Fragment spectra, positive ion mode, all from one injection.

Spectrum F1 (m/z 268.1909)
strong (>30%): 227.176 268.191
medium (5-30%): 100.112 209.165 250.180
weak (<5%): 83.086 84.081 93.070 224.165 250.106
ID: Best ion formula, uncertain: C15H26NO3+. This scan alone may not settle the call. Elutes at 2.9 min.

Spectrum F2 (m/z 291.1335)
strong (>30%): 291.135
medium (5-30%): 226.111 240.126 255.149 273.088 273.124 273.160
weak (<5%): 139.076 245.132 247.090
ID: Best ion formula, uncertain: C15H19N2O4+. Elutes at 2.7 min.

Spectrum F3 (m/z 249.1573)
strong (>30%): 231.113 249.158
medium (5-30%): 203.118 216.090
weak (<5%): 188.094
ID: Best ion formula, uncertain: C12H22N2NaO2+. Another ion of the same compound would help confirm this. Elutes at 3.0 min.

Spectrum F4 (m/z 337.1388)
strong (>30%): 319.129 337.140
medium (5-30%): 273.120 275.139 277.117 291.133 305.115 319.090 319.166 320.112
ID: Best ion formula, uncertain: C16H21N2O6+. This scan alone may not settle the call. Elutes at 2.6 min.
Annotated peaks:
- 273.120: C12H19NO6+•
- 275.139: C15H19N2O3+ loss of CH2O3
- 319.129: C16H19N2O5+ loss of H2O
- 320.112: C16H18NO6+ loss of NH3
- 337.140: C16H21N2O6+ precursor

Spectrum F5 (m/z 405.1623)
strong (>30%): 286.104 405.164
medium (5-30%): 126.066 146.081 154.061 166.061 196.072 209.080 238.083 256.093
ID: Low-mass fragments fit 154.061 C6H8N3O2+, 146.081 C6H12NO3+, 126.066 C5H8N3O+. Ranked ion formulas (unconfirmed): C15H25N4O9+ 0.12; C16H29N4O4S2+ 0.08. Elutes at 3.1 min.

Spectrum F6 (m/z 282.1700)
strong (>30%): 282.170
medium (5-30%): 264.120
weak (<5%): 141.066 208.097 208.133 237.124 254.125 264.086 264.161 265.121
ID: Composition C15H24NO4+; not identified further. This scan alone may not settle the call. Elutes at 2.7 min.

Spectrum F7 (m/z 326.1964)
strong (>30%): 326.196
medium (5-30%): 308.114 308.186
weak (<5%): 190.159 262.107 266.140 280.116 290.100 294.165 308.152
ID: Likely calcium adduct ion: CaC11H32N3O5+. Elutes at 2.7 min.

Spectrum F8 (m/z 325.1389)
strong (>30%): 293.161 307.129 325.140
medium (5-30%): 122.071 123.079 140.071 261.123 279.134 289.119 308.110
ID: Composition C15H21N2O6+; not identified further. Elutes at 2.6 min.
Annotated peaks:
- 140.071: C7H10NO2+ loss of C8H11NO4
- 261.123: C14H17N2O3+ loss of CH2O2 + H2O
- 279.134: C14H19N2O4+ loss of CH2O2
- 289.119: C15H17N2O4+ loss of 2 H2O
- 307.129: C15H19N2O5+ loss of H2O
- 325.140: C15H21N2O6+ precursor

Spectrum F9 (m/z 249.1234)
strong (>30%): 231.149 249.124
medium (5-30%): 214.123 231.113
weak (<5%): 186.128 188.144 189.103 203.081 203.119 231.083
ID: Composition C13H17N2O3+; not identified further. Elutes at 2.5 min.

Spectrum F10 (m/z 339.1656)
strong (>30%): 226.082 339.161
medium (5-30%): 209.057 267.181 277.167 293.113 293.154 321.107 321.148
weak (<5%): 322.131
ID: Not annotated. Elutes at 2.6 min.

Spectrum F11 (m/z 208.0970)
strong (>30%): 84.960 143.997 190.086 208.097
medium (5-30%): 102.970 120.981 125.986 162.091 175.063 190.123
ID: Best ion formula, uncertain: C11H14NO3+. Another ion of the same compound would help confirm this. Some main peaks are unassigned, so the spectrum may be mixed. Elutes at 2.8 min.

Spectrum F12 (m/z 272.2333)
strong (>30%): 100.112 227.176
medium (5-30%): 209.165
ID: Precursor loses C2H7N to 227.176. Ranked ion formulas (unconfirmed): C14H30N3O2+ 0.84. Top candidate: [M+H]+ of C14H29N3O2. Under C14H30N3O2+: fragment formulas: 227.176 C12H23N2O2+, 209.165 C12H21N2O+, 100.112 C6H14N+. Elutes at 3.0 min.

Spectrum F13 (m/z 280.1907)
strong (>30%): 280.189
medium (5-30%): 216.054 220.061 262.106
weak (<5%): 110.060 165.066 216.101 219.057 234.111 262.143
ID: Low-mass fragments fit 110.060 C6H8NO+. Elutes at 2.7 min.

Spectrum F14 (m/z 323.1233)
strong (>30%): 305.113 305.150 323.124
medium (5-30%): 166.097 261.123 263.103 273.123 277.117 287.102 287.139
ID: Best ion formula, uncertain: C15H19N2O6+. Elutes at 2.6 min.
Annotated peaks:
- 261.123: C14H17N2O3+ loss of CH2O3
- 263.103: C13H15N2O4+ loss of C2H4O2
- 277.117: C14H17N2O4+ loss of CH2O2
- 305.113: C15H17N2O5+ loss of H2O
- 323.124: C15H19N2O6+ precursor

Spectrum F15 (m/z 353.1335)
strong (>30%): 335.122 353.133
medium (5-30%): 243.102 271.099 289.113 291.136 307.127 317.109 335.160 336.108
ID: Composition C16H21N2O7+; not identified further. This scan alone may not settle the call. Elutes at 2.7 min.

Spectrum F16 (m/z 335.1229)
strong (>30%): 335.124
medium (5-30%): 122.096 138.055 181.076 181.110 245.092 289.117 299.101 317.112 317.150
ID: Best ion formula, uncertain: C16H19N2O6+. This scan alone may not settle the call. Elutes at 2.7 min.
Annotated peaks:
- 122.096: C8H12N+
- 138.055: C7H8NO2+ loss of C9H11NO4
- 181.076: C12H9N2+ loss of C4H10O6
- 181.110: C10H15NO2+•
- 245.092: C13H13N2O3+ loss of C3H6O3
- 317.112: C16H17N2O5+ loss of H2O
- 335.124: C16H19N2O6+ precursor

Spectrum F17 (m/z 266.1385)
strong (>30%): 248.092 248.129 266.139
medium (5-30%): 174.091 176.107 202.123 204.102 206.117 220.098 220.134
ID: Likely calcium adduct ion: CaC11H25NO2Na+. Elutes at 2.9 min.

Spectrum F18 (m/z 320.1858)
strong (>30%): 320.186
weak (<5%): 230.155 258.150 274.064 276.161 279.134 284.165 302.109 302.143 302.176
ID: Composition C18H26NO4+; not identified further. Elutes at 2.8 min.

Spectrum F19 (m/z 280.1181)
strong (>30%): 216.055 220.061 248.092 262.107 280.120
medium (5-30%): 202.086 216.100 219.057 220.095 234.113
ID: Best ion formula, uncertain: C14H18NO5+. Elutes at 2.7 min.

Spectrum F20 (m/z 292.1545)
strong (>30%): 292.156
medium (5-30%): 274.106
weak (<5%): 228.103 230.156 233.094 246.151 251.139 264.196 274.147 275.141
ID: Ion C16H22NO4+, likely [M+H]+ of C16H21NO4; structure open. Elutes at 2.8 min.

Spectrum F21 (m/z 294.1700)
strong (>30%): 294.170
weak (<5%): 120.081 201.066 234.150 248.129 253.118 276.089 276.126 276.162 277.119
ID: Best ion formula, uncertain: C16H24NO4+. Elutes at 2.5 min.

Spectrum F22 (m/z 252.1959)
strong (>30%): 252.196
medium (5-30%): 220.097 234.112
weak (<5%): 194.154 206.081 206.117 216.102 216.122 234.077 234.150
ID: Best ion formula, uncertain: C15H26NO2+. Elutes at 3.1 min.

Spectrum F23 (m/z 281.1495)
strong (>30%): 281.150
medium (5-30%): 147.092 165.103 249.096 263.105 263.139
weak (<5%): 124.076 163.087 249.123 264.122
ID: Best ion formula, uncertain: C14H21N2O4+. Elutes at 3.0 min.
Annotated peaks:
- 124.076: C7H10NO+ loss of C7H11NO3
- 147.092: C9H11N2+ loss of C5H10O4
- 163.087: C9H11N2O+ loss of C5H10O3
- 165.103: C9H13N2O+ loss of C5H8O3
- 249.123: C13H17N2O3+ loss of CH4O
- 263.139: C14H19N2O3+ loss of H2O
- 281.150: C14H21N2O4+ precursor

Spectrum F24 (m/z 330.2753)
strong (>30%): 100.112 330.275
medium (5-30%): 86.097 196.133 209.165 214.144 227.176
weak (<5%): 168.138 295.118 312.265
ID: Ion C17H36N3O3+, likely [M+H]+ of C17H35N3O3; structure open. Elutes at 2.8 min.
Annotated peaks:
- 86.097: C5H12N+
- 100.112: C6H14N+
- 168.138: C10H18NO+ loss of C7H18N2O2
- 214.144: C11H20NO3+ loss of C6H16N2
- 227.176: C12H23N2O2+ loss of C5H13NO
- 312.265: C17H34N3O2+ loss of H2O
- 330.275: C17H36N3O3+ precursor

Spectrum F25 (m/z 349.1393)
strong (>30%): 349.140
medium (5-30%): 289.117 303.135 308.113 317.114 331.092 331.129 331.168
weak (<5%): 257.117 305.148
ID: Ion C17H21N2O6+, likely [M+H]+ of C17H20N2O6; structure open. Elutes at 2.6 min.
Annotated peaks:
- 257.117: C16H17O3+ loss of CH4N2O3
- 303.135: C16H19N2O4+ loss of CH2O2
- 308.113: C15H18NO6+ loss of C2H3N
- 317.114: C16H17N2O5+ loss of CH4O
- 331.129: C17H19N2O5+ loss of H2O
- 349.140: C17H21N2O6+ precursor

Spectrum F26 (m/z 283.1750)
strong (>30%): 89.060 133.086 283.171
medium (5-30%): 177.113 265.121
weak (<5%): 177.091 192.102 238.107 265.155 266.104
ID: Likely Hexaethylene glycol, OCCOCCOCCOCCOCCOCCO (C12H26O7, [M+H]+). Likely class: Organooxygen compounds. Elutes at 2.9 min.
Chance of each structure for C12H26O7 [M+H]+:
- Hexaethylene glycol, OCCOCCOCCOCCOCCOCCO: 0.82
- other: 0.18
Annotated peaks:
- 89.060: C4H9O2+ (*CCOCCO)
- 133.086: C6H13O3+ (*CCOCCOCCO)
- 177.113: C8H17O4+ (*CCOCCOCCOCCO)

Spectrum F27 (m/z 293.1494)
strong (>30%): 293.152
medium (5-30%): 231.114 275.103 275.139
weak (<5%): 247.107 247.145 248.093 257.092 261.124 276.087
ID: Precursor loses H2O to 275.139, CH4O to 261.124, C2H7N to 248.093, CH2O2 to 247.145. Elutes at 2.5 min.

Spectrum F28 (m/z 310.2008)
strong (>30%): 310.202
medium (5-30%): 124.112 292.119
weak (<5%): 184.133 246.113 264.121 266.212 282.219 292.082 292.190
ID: Best ion formula, uncertain: C17H28NO4+. This scan alone may not settle the call. Elutes at 3.0 min.
Annotated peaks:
- 124.112: C8H14N+ loss of C9H14O4
- 184.133: C10H18NO2+ loss of C7H10O2
- 266.212: C16H28NO2+ loss of CO2
- 310.202: C17H28NO4+ precursor

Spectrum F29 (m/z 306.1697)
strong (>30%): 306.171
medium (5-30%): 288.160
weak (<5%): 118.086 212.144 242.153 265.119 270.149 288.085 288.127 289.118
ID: Composition C17H24NO4+; not identified further. Elutes at 2.5 min.

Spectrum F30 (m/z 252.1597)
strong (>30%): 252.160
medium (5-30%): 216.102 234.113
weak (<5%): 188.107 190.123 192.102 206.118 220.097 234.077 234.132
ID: Best ion formula, uncertain: C14H22NO3+. Elutes at 2.7 min.

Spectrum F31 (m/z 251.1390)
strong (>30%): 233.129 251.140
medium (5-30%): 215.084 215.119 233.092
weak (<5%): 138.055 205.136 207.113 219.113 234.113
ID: Ion C13H19N2O3+, likely [M+H]+ of C13H18N2O3; structure open. Elutes at 2.7 min.
Annotated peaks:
- 138.055: C7H8NO2+ loss of C6H11NO
- 207.113: C11H15N2O2+ loss of C2H4O
- 215.119: C13H15N2O+ loss of 2 H2O
- 219.113: C12H15N2O2+ loss of CH4O
- 233.129: C13H17N2O2+ loss of H2O
- 234.113: C13H16NO3+ loss of NH3
- 251.140: C13H19N2O3+ precursor

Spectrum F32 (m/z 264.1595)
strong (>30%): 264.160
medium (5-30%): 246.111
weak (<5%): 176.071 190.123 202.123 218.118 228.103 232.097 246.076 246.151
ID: Best ion formula, uncertain: C15H22NO3+. Elutes at 2.8 min.
Annotated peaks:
- 176.071: C10H10NO2+ loss of C5H12O
- 190.123: C12H16NO+ loss of C3H6O2
- 202.123: C13H16NO+ loss of C2H6O2
- 218.118: C13H16NO2+ loss of C2H6O
- 264.160: C15H22NO3+ precursor

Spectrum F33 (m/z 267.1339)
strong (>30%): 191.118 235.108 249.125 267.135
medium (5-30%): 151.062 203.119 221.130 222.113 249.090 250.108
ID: Ion C13H19N2O4+, likely [M+H]+ of C13H18N2O4; structure open. Elutes at 2.6 min.
Annotated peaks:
- 191.118: C11H15N2O+ loss of C2H4O3
- 222.113: C12H16NO3+ loss of CH3NO
- 235.108: C12H15N2O3+ loss of CH4O
- 250.108: C13H16NO4+ loss of NH3
- 267.135: C13H19N2O4+ precursor

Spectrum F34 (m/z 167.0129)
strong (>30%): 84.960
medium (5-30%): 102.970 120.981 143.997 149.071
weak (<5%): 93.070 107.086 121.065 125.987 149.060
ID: Likely inorganic or metal-containing ion. Elutes at 2.8 min.

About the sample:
Source given for the study: environmental samples
Instrument: Q Exactive
Extract: solid phase extraction (PPL), methanol
Method: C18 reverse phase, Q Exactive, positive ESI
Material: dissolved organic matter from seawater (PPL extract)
Title: Lab ETNP 2017 and 2018
Tags: DOM, marine metabolomes
Repository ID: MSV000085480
